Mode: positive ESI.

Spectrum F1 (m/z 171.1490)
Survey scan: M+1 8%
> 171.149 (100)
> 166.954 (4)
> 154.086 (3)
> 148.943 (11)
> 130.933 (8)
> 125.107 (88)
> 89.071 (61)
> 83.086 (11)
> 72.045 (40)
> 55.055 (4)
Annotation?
Likely formula C9H18N2O ([M+H]+, ion C9H19N2O+). A better scan would help confirm this. RT = 21.7 min Energy setting: 35.
Ranked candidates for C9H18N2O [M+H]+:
3-Cyclohexyl-1,1-dimethylurea, CN(C)C(=O)NC1CCCCC1 0.14
something else 0.86

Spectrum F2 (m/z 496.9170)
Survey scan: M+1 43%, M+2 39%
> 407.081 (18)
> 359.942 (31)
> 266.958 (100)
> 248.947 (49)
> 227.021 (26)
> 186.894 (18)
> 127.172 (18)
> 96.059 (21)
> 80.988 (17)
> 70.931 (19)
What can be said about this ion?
Reads as inorganic or metal-containing ion. RT = 21.6 min Energy setting: 35.

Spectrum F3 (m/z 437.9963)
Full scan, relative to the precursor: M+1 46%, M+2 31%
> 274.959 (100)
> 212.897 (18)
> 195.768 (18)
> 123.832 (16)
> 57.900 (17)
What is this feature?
Reads as inorganic or metal-containing ion. RT = 22.2 min Energy setting: 35.

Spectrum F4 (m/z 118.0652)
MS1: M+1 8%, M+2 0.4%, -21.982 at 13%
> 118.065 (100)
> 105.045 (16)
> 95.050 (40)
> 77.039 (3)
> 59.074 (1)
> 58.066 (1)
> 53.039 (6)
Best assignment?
Ion formula probably C8H8N+. RT = 22.3 min Energy setting: 35.

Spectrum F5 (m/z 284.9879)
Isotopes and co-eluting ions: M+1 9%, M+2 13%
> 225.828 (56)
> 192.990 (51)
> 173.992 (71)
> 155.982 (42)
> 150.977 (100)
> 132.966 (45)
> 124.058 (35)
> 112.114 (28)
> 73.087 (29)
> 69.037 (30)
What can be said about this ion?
Reads as inorganic or metal-containing ion. A better scan would help confirm this. RT = 22.0 min Energy setting: 35.

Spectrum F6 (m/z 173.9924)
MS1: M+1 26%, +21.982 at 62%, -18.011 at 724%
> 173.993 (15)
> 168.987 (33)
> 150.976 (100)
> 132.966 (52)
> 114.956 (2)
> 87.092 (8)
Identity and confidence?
Reads as inorganic or metal-containing ion. RT = 21.9 min Energy setting: 35.

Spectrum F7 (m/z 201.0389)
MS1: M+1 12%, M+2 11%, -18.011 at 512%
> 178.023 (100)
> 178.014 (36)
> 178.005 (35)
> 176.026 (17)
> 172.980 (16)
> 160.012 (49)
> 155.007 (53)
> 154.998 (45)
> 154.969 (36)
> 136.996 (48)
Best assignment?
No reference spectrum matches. No confident formula. Losses from the precursor: C2H6O to 154.998. RT = 21.9 min Energy setting: 35.

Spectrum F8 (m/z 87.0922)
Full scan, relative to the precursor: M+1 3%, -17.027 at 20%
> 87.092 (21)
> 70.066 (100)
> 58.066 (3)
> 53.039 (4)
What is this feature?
Likely formula C4H10N2 ([M+H]+, ion C4H11N2+). RT = 22.2 min Energy setting: 35.

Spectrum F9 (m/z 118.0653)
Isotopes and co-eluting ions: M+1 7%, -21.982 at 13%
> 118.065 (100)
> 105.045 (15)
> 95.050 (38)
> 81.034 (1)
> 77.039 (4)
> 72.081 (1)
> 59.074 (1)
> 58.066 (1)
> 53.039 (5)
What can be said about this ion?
Ion formula probably C8H8N+. RT = 21.9 min Energy setting: 35.

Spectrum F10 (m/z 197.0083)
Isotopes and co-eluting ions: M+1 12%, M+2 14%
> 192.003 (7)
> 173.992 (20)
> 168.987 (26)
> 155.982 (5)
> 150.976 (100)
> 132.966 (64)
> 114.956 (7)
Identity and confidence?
Reads as inorganic or metal-containing ion. RT = 22.1 min Energy setting: 35.

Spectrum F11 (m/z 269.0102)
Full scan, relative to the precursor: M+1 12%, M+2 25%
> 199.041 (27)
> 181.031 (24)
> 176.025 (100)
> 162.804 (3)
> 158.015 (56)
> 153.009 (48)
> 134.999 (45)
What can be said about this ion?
Reads as metal adduct ion. RT = 22.3 min Energy setting: 35.

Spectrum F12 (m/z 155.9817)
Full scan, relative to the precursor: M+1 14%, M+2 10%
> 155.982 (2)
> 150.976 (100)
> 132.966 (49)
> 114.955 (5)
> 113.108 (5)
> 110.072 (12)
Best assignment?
Reads as inorganic or metal-containing ion. RT = 22.3 min Energy setting: 35.

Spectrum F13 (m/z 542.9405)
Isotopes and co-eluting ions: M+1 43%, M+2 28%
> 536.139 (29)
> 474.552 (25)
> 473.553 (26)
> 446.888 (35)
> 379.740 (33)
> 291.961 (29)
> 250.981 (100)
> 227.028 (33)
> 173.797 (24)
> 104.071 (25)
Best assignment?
Reads as inorganic or metal-containing ion. RT = 21.8 min Energy setting: 35.

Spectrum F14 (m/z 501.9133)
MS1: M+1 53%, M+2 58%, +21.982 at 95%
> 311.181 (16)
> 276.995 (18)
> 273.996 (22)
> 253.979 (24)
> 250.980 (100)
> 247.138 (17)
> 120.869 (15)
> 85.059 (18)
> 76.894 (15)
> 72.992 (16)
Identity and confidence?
Reads as inorganic or metal-containing ion. A better scan would help confirm this. RT = 22.1 min Energy setting: 35.

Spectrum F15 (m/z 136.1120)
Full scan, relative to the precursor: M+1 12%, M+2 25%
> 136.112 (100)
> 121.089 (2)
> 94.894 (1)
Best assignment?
Composition C9H14N+; not identified further. A better scan would help confirm this. RT = 22.1 min Energy setting: 35.

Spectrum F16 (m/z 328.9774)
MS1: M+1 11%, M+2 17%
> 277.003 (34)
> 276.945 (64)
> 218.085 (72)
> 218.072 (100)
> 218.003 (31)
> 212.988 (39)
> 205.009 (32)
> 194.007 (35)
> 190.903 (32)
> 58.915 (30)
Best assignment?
Reads as inorganic or metal-containing ion. A better scan would help confirm this. RT = 21.6 min Energy setting: 35.

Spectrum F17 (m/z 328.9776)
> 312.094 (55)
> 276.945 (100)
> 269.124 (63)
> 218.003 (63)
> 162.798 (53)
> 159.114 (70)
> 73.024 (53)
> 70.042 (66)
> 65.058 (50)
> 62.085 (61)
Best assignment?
Reads as inorganic or metal-containing ion. A better scan would help confirm this. RT = 22.0 min Energy setting: 35.

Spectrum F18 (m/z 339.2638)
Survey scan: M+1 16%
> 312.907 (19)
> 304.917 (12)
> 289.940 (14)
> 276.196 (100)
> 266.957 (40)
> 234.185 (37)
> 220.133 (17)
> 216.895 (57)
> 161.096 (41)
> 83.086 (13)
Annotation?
Peaks explained: 161.096 C11H13O+, 83.086 C6H11+. Ion formula probably C19H35N2O3+. RT = 22.0 min Energy setting: 35.

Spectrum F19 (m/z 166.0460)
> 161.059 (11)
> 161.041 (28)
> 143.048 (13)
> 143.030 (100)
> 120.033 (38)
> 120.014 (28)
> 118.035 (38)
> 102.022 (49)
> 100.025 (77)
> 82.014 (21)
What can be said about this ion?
Likely magnesium adduct ion: MgC5H8N3O2+. The spectrum may be mixed. RT = 22.2 min Energy setting: 35.

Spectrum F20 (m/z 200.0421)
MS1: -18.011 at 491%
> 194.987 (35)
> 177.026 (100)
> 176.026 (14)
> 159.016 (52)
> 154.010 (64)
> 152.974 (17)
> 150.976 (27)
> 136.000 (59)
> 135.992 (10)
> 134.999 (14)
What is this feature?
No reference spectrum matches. No confident formula. RT = 22.2 min Energy setting: 35.

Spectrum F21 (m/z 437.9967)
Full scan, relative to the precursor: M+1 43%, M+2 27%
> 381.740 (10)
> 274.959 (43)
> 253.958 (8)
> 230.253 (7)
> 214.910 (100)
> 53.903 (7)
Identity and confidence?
Reads as inorganic or metal-containing ion. RT = 21.9 min Energy setting: 35.

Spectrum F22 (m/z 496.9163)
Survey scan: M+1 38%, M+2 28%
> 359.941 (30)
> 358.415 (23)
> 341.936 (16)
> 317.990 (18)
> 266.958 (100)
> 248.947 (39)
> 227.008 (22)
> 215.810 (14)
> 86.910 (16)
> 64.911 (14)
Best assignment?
Reads as inorganic or metal-containing ion. A better scan would help confirm this. RT = 22.0 min Energy setting: 35.

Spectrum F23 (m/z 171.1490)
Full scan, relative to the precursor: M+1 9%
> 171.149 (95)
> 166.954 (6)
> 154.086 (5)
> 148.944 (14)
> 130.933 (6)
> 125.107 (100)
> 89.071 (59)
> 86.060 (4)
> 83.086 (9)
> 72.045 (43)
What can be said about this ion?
Likely formula C9H18N2O ([M+H]+, ion C9H19N2O+). A better scan would help confirm this. RT = 22.1 min Energy setting: 35.
Ranked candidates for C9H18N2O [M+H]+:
3-Cyclohexyl-1,1-dimethylurea, CN(C)C(=O)NC1CCCCC1 0.14
something else 0.86

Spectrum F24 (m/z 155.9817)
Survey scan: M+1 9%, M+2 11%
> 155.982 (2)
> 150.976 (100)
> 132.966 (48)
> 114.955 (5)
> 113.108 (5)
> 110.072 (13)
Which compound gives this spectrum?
Reads as inorganic or metal-containing ion. RT = 21.9 min Energy setting: 35.

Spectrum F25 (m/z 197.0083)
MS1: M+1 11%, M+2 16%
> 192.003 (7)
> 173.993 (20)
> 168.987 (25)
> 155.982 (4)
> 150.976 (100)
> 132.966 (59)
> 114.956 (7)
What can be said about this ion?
Reads as inorganic or metal-containing ion. RT = 22.3 min Energy setting: 35.

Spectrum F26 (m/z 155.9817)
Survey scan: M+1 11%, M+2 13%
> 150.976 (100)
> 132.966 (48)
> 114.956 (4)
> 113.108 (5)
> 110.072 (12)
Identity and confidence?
Reads as inorganic or metal-containing ion. RT = 22.1 min Energy setting: 35.

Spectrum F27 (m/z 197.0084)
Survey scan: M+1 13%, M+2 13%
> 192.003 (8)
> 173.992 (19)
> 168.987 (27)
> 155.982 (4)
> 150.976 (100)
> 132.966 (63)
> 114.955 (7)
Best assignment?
Reads as inorganic or metal-containing ion. RT = 21.7 min Energy setting: 35.

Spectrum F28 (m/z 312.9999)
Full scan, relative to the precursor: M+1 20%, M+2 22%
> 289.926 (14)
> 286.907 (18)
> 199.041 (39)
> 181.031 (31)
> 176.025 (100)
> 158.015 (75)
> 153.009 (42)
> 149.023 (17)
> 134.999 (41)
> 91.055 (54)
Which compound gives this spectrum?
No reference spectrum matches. No confident formula. Fragments with one fitting formula: 149.023 C8H5O3+, 91.055 C7H7+. RT = 22.1 min Energy setting: 35.

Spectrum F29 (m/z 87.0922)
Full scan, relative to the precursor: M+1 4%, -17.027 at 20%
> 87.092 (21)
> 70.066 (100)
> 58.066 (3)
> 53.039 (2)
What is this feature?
Likely formula C4H10N2 ([M+H]+, ion C4H11N2+). RT = 21.8 min Energy setting: 35.
Ranked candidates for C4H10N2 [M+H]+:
2-methylprop-1-ene-1,1-diamine, CC(C)=C(N)N 0.11
1-imino-2-methylpropan-2-amine, CC(C)(N)C=N 0.04
but-3-ene-1,1-diamine, C=CCC(N)N 0.04
2-(methylideneamino)propan-2-amine, C=NC(C)(C)N 0.04
pyrrolidin-3-amine, NC1CCNC1 0.03
something else 0.74

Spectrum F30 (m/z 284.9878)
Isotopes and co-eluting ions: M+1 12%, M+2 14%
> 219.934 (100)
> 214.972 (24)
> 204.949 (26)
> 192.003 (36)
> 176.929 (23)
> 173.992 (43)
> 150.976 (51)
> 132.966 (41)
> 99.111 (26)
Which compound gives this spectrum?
Reads as inorganic or metal-containing ion. RT = 21.7 min Energy setting: 35.

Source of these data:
MS platform: Q Exactive
Preparation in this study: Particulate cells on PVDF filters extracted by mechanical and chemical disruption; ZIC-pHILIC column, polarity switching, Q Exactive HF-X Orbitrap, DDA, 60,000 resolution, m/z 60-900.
Material: standard mix of compounds in water
Run type: standard
Method: HILIC positive mode DDA
Sample: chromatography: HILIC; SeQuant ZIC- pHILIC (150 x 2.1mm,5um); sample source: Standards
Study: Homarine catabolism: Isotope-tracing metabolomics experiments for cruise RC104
